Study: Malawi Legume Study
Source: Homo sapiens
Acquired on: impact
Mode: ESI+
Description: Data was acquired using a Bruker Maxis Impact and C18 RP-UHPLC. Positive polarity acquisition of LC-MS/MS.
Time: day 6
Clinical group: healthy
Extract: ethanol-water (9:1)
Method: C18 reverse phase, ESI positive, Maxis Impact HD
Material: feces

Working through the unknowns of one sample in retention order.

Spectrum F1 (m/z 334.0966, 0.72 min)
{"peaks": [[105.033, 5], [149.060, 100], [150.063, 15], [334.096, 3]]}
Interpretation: Formula: undetermined. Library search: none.

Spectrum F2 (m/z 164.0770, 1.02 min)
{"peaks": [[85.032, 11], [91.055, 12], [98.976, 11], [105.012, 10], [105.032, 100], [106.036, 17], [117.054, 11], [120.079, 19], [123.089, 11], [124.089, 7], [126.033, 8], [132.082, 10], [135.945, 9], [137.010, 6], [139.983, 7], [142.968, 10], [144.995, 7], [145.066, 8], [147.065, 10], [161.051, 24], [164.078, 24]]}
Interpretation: Small ions: 117.054 C5H9O3+. Formula: undetermined. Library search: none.

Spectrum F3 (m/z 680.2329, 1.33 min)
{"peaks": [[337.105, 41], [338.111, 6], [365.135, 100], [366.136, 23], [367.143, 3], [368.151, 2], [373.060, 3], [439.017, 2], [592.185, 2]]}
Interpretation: Formula candidates: C35H38NO13+ 0.18. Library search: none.

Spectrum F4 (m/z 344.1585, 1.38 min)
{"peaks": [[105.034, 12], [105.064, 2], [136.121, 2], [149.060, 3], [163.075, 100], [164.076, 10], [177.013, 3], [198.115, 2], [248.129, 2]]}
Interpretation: Tentatively Di(propylene glycol) dibenzoate, CC(COCC(C)OC(=O)c1ccccc1)OC(=O)c1ccccc1 (C20H22O5, [M+H]+). What was isolated is the M+1 isotope of that ion. (p = 0.52)

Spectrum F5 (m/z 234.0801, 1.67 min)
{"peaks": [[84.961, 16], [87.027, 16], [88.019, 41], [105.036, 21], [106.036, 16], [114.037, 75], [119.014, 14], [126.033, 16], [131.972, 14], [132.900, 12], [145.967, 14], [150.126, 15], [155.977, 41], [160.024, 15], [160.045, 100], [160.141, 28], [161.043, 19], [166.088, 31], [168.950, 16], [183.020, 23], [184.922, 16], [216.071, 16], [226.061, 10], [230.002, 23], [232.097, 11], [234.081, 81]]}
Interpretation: Composition C9H16NO4S+; not identified further. This scan alone may not settle the call.

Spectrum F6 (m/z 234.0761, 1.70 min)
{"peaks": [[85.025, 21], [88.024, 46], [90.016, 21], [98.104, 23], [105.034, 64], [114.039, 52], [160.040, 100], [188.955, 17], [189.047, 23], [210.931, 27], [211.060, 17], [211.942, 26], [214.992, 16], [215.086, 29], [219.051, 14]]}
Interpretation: Ion formula probably C12H12NO4+.

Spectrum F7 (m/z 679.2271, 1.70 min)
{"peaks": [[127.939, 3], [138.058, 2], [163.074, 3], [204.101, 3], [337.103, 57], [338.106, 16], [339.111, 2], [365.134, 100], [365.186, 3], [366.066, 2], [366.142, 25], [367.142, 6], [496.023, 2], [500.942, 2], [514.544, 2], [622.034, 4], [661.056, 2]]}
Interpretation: Formula candidates: C36H36N2NaO10+ 0.09. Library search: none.

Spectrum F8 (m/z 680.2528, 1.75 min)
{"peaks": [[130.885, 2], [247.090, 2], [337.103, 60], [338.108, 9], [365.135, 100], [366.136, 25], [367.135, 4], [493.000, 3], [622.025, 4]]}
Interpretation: Formula candidates: C25H47NO18P+ 0.22. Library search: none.

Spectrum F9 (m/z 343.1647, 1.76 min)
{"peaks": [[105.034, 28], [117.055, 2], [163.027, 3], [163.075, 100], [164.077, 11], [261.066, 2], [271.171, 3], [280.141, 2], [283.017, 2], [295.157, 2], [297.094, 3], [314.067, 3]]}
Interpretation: Formula candidates: C19H23N2O4+ 0.47. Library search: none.

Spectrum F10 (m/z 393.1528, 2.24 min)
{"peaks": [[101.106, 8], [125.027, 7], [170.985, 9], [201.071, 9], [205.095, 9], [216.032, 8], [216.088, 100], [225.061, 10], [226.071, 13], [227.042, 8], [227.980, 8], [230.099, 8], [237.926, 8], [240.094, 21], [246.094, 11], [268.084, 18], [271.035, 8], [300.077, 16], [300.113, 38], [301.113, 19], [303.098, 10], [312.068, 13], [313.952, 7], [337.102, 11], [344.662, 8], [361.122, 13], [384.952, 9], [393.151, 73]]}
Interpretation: Ion formula probably C16H21N6O6+. This scan alone may not settle the call. (p = 0.72).
Peak assignments: 225.061 = C8H9N4O4+ (C8H12N2O2 lost) | 227.042 = C7H7N4O5+ (C9H14N2O lost) | 240.094 = C5H14N5O6+ (C11H7N lost) | 271.035 = C13H7N2O5+ (C3H14N4O lost) | 393.151 = C16H21N6O6+ precursor
Possible structures for C16H20N6O6 [M+H]+ (probability): COC(=O)NC(C(=O)OC)C(O)Cc1c(C)nc2n(C)c3nc[nH]c3c(=O)n12, p=27% | something else, p=73%

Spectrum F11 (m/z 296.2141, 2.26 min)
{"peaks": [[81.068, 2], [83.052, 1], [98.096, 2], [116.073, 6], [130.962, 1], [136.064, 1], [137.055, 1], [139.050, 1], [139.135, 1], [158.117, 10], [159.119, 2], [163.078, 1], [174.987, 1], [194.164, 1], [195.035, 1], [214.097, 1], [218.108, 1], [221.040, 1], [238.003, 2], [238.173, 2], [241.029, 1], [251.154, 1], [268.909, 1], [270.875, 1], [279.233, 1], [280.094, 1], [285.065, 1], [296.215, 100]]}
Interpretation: Small ions: 98.096 C6H12N+. Formula: undetermined. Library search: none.

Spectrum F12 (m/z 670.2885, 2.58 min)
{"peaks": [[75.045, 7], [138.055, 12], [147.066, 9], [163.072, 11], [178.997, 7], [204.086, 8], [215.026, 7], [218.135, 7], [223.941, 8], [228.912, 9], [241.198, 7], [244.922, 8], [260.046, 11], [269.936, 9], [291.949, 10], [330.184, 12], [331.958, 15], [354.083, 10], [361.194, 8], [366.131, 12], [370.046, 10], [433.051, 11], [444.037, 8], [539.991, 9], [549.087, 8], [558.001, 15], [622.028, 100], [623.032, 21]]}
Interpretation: Small ions: 75.045 C3H7O2+. Formula: undetermined. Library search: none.

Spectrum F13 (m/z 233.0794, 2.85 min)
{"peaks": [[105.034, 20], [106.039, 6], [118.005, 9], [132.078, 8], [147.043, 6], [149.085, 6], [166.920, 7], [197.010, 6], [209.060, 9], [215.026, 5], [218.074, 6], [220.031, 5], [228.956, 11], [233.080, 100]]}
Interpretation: Ion formula probably C11H14NaO4+. This ion alone may not settle the call.

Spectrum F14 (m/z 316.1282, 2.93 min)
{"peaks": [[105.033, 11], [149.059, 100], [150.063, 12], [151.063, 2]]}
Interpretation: Ion formula probably C18H19O5+. What was isolated is the M+1 isotope of that ion. (p = 0.65)

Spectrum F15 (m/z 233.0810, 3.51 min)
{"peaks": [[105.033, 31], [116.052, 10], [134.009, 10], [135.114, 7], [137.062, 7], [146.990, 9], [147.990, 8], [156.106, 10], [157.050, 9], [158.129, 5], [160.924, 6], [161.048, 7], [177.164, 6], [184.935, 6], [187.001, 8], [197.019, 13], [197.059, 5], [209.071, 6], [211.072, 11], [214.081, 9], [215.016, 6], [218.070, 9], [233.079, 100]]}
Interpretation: Ion formula probably C13H13O4+.

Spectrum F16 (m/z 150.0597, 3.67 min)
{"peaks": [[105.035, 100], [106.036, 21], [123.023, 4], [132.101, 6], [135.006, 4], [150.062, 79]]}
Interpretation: Ion formula probably C7H10NaO2+. What was isolated is the M+1 isotope of that ion.

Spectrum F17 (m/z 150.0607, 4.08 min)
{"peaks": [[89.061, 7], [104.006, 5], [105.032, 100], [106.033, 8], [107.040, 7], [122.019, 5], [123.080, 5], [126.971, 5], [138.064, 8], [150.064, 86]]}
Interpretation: Ion formula probably C7H10NaO2+. What was isolated is the M+1 isotope of that ion. (p = 0.62)

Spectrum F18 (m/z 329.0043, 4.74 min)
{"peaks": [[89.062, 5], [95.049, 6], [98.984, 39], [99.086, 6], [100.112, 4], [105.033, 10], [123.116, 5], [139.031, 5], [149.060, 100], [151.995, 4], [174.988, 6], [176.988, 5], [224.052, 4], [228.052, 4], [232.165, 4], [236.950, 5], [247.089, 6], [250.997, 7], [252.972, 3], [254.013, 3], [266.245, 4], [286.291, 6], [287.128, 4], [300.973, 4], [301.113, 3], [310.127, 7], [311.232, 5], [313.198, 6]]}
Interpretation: Tentatively sultiame, NS(=O)(=O)c1ccc(N2CCCCS2(=O)=O)cc1 (C10H14N2O4S2, [M+K]+). This scan alone may not settle the call. (p = 0.55).
Peak assignments: 95.049 = C6H7O+ | 98.984 = C2H4KO2+ | 105.033 = C7H5O+ | 149.060 = C9H9O2+ (CH5KN2O2S2 lost) | 174.988 = C6H7O2S2+ (C4H7KN2O2 lost) | 176.988 = C6H6KN2S+ (C4H8O4S lost)
Possible structures for C10H14N2O4S2 [M+K]+ (probability): sultiame, NS(=O)(=O)c1ccc(N2CCCCS2(=O)=O)cc1, p=55% | something else, p=45%

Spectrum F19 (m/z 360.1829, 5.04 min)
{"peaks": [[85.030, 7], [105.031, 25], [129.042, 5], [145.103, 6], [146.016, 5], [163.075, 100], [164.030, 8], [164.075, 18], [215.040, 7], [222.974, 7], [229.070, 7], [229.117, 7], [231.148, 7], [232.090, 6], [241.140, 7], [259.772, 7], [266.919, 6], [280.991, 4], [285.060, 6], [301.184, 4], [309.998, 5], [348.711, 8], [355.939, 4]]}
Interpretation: Composition C20H26NO5+; not identified further. This scan alone may not settle the call. (p = 0.91).
Peak assignments: 163.075 = C10H11O2+ (C10H15NO3 lost)
